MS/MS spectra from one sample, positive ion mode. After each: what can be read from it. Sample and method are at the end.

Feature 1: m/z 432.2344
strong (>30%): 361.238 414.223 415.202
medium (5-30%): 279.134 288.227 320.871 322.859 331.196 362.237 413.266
Tentative composition C24H34NO6+. A better scan would help confirm this. RT = 16.9 min

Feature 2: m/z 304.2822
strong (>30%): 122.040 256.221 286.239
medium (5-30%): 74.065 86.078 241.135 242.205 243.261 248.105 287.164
The ion is C17H38NO3+. A better scan would help confirm this. RT = 16.8 min

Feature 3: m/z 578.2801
strong (>30%): 535.240 [C26H41NaO8P+ (loss of C2H5N)]
medium (5-30%): 163.944 437.256 532.305
weak (<5%): 489.274 535.943
Tentative composition C28H46NNaO8P+. RT = 16.8 min

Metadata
Organism or sample type: Homo sapiens
Instrument: LTQ Orbitrap Velos
Study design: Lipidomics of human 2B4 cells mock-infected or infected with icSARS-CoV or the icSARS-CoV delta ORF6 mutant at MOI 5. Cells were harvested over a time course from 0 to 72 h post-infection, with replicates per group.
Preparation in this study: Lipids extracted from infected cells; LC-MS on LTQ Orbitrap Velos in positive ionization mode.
Material: cells
Treatment: icSARS-CoV delta ORF6 mutant infection
Time: 36 h post-infection
Method: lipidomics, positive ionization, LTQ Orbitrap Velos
Strain: 2B4
Dose: MOI 5
Data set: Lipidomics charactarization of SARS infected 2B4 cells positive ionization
